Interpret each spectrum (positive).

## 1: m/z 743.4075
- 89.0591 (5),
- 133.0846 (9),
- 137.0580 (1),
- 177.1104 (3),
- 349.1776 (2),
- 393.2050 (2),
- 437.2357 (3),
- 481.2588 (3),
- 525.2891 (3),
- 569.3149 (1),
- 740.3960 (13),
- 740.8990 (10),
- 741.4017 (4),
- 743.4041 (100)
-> Low-mass fragments fit 89.0591 C4H9O2+. Formula: undetermined. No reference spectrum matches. Eluted at 4.5 min.

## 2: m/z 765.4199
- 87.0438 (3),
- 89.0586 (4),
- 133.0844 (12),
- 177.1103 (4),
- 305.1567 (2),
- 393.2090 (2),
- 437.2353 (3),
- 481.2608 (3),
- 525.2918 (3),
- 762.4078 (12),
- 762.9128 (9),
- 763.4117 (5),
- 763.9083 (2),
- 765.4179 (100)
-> Low-mass fragments fit 89.0586 C4H9O2+, 87.0438 C4H7O2+. Formula: undetermined. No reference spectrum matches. Eluted at 4.6 min.

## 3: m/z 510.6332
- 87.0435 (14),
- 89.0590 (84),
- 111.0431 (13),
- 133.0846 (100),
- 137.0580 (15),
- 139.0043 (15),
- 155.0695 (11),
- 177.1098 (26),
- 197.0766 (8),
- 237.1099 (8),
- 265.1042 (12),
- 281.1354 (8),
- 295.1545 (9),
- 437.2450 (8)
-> Low-mass fragments fit 89.0590 C4H9O2+, 87.0435 C4H7O2+. Formula: undetermined. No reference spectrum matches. Eluted at 4.6 min.

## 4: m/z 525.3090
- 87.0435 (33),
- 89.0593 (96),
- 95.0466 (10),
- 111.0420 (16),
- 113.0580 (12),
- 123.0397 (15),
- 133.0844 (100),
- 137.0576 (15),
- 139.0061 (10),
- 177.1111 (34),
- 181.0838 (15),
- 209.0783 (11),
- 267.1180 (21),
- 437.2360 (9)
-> Low-mass fragments fit 89.0593 C4H9O2+, 87.0435 C4H7O2+. Formula: undetermined. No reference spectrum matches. Eluted at 4.6 min.

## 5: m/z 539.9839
- 87.0430 (19) (C4H7O2+),
- 89.0589 (100),
- 95.0477 (12) (C6H7O+),
- 99.0422 (10) (C5H7O2+),
- 102.0646 (8) (C3H8N3O+),
- 113.0580 (11) (C6H9O2+),
- 133.0838 (65),
- 137.0581 (12),
- 155.0690 (8),
- 177.1119 (26),
- 237.1101 (9),
- 267.1200 (10),
- 295.1156 (14) (C16H15N4O2+),
- 295.1465 (9)
-> Tentative composition C18H16BrClN7O4S+. Estimated probability 0.52. Eluted at 4.6 min.

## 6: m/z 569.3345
- 87.0424 (29) (C4H7O2+),
- 89.0586 (84) (C4H9O2+),
- 123.0401 (19),
- 123.0790 (12),
- 133.0842 (100) (C6H13O3+),
- 137.0562 (21),
- 155.0688 (12) (C8H11O3+),
- 177.1108 (23) (C8H17O4+),
- 181.0814 (11),
- 197.0724 (12),
- 211.0936 (12) (C11H15O4+),
- 223.0905 (13),
- 267.1176 (18),
- 525.2951 (11)
-> Tentative composition C30H49O10+. This scan alone may not settle the call. Estimated probability 0.73. Eluted at 4.7 min.

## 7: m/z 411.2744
- 100.1109 (9) (C6H14N+),
- 105.0687 (67) (C8H9+ from *C(C)c1ccccc1),
- 106.0725 (6),
- 117.1380 (7) (C6H17N2+),
- 123.0777 (4),
- 126.0891 (6) (C7H12NO+),
- 143.1160 (100) (C7H15N2O+),
- 144.1202 (9),
- 160.1428 (13) (C7H18N3O+),
- 186.1221 (36) (C8H16N3O2+),
- 187.1259 (4),
- 209.0770 (5),
- 264.2031 (3),
- 290.1839 (23) (C16H24N3O2+ from *C(=O)NCCCCCCNC(=O)NC(C)c1ccccc1)
-> [M+H]+ of C24H34N4O2, probably CC(NC(=O)NCCCCCCNC(=O)NC(C)c1ccccc1)c1ccccc1. Class: Benzene and substituted derivatives. Estimated probability 0.78. Eluted at 5.8 min.
Possible structures for C24H34N4O2 [M+H]+ (probability): CC(NC(=O)NCCCCCCNC(=O)NC(C)c1ccccc1)c1ccccc1, p=0.78; other, p=0.22

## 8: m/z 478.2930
- 95.0850 (12) (C7H11+),
- 109.0645 (11) (C7H9O+),
- 111.0800 (10) (C7H11O+),
- 123.0409 (14),
- 123.0810 (10),
- 137.1322 (10) (C10H17+),
- 181.0834 (9),
- 184.0710 (18) (C5H15NO4P+),
- 193.0825 (9),
- 197.0768 (10),
- 255.1178 (9),
- 293.1323 (10),
- 337.2727 (100) (C21H37O3+ (C2H8NO4P lost)),
- 338.2756 (22)
-> Tentative composition C23H45NO7P+. Class: Glycerophospholipids. Estimated probability 0.89. Eluted at 6.6 min.

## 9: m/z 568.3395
- 104.1055 (29) (C5H14NO+),
- 123.0408 (9),
- 124.9975 (7) (C2H6O4P+),
- 137.0570 (4),
- 179.1041 (5) (C11H15O2+),
- 181.0833 (4),
- 184.0715 (100) (C5H15NO4P+),
- 197.0760 (4),
- 209.0774 (5),
- 323.1451 (7),
- 507.2492 (18),
- 508.2559 (5),
- 566.3190 (6),
- 568.3404 (18) (C30H51NO7P+ precursor)
-> Probably LPC 22:6, C30H50NO7P, as [M+H]+. Estimated probability 0.71. Eluted at 6.8 min.

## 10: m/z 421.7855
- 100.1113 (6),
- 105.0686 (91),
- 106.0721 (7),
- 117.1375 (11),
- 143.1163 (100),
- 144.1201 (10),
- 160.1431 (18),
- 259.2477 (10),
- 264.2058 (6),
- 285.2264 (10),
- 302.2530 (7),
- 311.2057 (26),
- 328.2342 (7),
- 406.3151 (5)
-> Low-mass fragments fit 160.1431 C7H18N3O+, 117.1375 C6H17N2+, 105.0686 C8H9+, 100.1113 C6H14N+. Formula: undetermined. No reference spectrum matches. Eluted at 6.9 min.

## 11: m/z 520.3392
- 86.0957 (11) (C5H12N+),
- 97.0637 (11) (C6H9O+),
- 104.1055 (31) (C5H14NO+),
- 123.0391 (9),
- 123.0785 (15),
- 125.0012 (7),
- 137.0557 (9),
- 146.9803 (18),
- 184.0721 (100) (C5H15NO4P+),
- 193.0817 (7),
- 313.2716 (11) (C19H37O3+),
- 459.2462 (13),
- 502.3305 (9),
- 520.3411 (13)
-> Probably LPC 18:2, C26H50NO7P, as [M+H]+. Estimated probability 0.76. Eluted at 6.9 min.

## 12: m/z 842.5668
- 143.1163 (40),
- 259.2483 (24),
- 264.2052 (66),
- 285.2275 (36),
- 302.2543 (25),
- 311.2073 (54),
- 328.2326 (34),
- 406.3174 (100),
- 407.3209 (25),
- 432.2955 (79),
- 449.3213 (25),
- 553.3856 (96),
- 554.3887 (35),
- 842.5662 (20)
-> Formula: undetermined. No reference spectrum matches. Eluted at 7.0 min.

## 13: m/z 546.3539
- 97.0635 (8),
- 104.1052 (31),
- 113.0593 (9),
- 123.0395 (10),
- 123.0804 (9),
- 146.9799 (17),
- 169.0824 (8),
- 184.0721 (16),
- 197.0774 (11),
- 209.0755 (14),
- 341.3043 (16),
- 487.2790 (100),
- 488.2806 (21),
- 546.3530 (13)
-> The ion is C26H54NNaO7P+. Eluted at 7.7 min.

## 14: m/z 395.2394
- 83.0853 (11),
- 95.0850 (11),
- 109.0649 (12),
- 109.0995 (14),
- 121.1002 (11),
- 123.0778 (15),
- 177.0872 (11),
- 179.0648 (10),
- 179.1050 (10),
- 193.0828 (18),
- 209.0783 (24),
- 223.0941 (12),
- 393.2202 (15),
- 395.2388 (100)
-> Low-mass fragments fit 121.1002 C9H13+, 109.0649 C7H9O+, 95.0850 C7H11+, 83.0853 C6H11+. Formula: undetermined. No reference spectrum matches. Eluted at 8.2 min.

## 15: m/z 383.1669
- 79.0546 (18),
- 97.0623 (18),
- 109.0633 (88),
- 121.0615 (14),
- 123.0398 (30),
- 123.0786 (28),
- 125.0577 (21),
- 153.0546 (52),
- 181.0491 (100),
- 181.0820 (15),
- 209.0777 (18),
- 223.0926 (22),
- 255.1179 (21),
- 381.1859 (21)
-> Low-mass fragments fit 79.0546 C6H7+. Formula: undetermined. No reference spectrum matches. Eluted at 8.4 min.

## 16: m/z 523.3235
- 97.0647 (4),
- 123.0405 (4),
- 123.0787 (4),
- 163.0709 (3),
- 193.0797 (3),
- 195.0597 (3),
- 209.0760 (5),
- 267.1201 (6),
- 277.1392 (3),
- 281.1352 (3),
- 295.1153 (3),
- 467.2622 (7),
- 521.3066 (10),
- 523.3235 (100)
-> Low-mass fragments fit 97.0647 C6H9O+. Formula: undetermined. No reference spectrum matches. Eluted at 8.9 min.

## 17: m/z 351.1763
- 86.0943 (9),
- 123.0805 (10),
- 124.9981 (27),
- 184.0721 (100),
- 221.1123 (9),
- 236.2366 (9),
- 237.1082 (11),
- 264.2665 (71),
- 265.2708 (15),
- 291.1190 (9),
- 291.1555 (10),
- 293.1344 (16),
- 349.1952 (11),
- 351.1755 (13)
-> Low-mass fragments fit 86.0943 C5H12N+. Formula: undetermined. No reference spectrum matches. Eluted at 9.7 min.

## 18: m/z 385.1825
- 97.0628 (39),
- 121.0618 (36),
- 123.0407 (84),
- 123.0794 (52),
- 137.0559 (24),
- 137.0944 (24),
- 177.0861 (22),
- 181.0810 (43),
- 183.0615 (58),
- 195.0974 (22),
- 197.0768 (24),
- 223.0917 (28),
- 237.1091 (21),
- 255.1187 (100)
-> Formula candidates: C17H30NaO8+, score 0.14. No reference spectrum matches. Eluted at 9.7 min.

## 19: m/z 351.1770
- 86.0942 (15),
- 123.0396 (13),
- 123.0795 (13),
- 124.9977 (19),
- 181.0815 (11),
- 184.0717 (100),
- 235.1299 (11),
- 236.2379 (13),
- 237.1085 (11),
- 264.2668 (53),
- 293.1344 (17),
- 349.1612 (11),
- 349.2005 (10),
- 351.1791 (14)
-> Formula: undetermined. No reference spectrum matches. Eluted at 9.8 min.

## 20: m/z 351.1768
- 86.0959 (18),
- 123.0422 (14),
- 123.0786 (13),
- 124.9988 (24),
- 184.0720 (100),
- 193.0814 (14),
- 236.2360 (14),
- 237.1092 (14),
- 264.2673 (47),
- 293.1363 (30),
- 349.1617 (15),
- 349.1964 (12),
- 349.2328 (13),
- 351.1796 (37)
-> Low-mass fragments fit 86.0959 C5H12N+. Formula: undetermined. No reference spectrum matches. Eluted at 9.8 min.

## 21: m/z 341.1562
- 97.0629 (21) (C6H9O+),
- 109.0994 (28) (C8H13+),
- 119.0852 (24) (C9H11+),
- 121.0624 (23),
- 123.0415 (28),
- 123.0792 (46),
- 137.0951 (21) (C9H13O+),
- 181.0836 (22),
- 183.0613 (50) (C7H12NaO4+ (C8H14O3 lost)),
- 184.0695 (22),
- 209.0767 (100),
- 255.1198 (22),
- 339.1731 (21),
- 341.1572 (38) (C15H26NaO7+ precursor)
-> Ion C15H26NaO7+, likely [M+Na]+ of C15H26O7; structure open. This scan alone may not settle the call. Estimated probability 0.74. Eluted at 10.0 min.

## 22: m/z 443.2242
- 97.0633 (36) (C6H9O+),
- 123.0404 (100),
- 123.0798 (43),
- 137.0562 (36),
- 139.0740 (40) (C8H11O2+),
- 177.0874 (37) (C9H14NaO2+),
- 181.0826 (58),
- 183.0619 (37),
- 193.0818 (29),
- 195.0958 (31),
- 197.0772 (66),
- 209.0778 (34),
- 237.1087 (57),
- 255.1200 (63)
-> Tentative composition C20H36NaO9+. This scan alone may not settle the call. Estimated probability 0.72. Eluted at 10.1 min.

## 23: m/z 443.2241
- 121.0609 (38) (C6H10NaO+),
- 121.1009 (31) (C9H13+),
- 123.0404 (100),
- 123.0792 (44),
- 124.0843 (36),
- 137.0566 (34),
- 177.0873 (31) (C9H14NaO2+),
- 181.0835 (46),
- 183.0611 (46) (C7H12NaO4+),
- 197.0771 (59),
- 209.0772 (33),
- 237.1076 (70),
- 237.1432 (44) (C12H22NaO3+),
- 255.1191 (90)
-> Tentative composition C20H36NaO9+. This scan alone may not settle the call. Estimated probability 0.72. Eluted at 10.2 min.

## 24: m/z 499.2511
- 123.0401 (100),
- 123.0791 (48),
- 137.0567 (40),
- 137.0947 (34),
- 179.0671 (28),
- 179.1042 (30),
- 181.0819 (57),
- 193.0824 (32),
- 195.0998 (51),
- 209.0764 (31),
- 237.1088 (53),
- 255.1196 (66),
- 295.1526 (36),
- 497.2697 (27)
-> Formula candidates: C23H40NaO10+, score 0.12. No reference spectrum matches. Eluted at 10.2 min.

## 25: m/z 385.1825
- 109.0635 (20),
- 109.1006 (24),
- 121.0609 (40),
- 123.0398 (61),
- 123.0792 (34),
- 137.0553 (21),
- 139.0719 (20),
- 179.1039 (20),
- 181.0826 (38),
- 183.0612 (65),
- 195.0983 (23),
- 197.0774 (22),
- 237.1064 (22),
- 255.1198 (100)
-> Low-mass fragments fit 109.1006 C8H13+. Formula candidates: C17H30NaO8+, score 0.19. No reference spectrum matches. Eluted at 10.2 min.

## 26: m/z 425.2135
- 109.0993 (34) (C8H13+),
- 121.0616 (35) (C6H10NaO+),
- 123.0400 (100),
- 123.0785 (66),
- 124.0843 (51),
- 137.0556 (40),
- 181.0802 (80),
- 193.0840 (39),
- 195.0968 (36),
- 209.0779 (40),
- 223.0932 (42),
- 237.1090 (73),
- 295.1515 (70) (C16H23O5+ (C4H11NaO3 lost)),
- 425.2094 (39) (C20H34NaO8+ precursor)
-> Ion C20H34NaO8+, likely [M+Na]+ of C20H34O8; structure open. Estimated probability 0.86. Eluted at 10.3 min.

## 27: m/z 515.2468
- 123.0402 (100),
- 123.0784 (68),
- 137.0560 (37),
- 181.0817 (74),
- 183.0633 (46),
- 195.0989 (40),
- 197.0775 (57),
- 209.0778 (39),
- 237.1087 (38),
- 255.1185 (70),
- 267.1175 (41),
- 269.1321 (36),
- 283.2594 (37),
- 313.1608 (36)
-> Formula: undetermined. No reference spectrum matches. Eluted at 10.3 min.

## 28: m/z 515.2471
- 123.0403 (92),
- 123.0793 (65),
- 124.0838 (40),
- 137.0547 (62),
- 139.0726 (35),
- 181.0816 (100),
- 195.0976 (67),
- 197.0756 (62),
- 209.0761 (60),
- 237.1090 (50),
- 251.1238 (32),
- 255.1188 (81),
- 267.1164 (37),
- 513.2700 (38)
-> Formula: undetermined. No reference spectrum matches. Eluted at 10.4 min.

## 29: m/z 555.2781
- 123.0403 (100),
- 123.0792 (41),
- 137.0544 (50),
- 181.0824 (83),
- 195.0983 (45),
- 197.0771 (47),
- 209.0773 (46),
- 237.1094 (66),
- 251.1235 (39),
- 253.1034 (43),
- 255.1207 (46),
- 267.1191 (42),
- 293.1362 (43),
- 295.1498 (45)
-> Formula: undetermined. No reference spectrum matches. Eluted at 10.4 min.

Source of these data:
Organism listed for the study: Homo sapiens
Acquired on: maXis
This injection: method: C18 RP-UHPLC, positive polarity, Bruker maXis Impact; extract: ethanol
Title: CIAO C18-LC-MS/MS Positive Polarity
Keywords: fecal, plasma, food
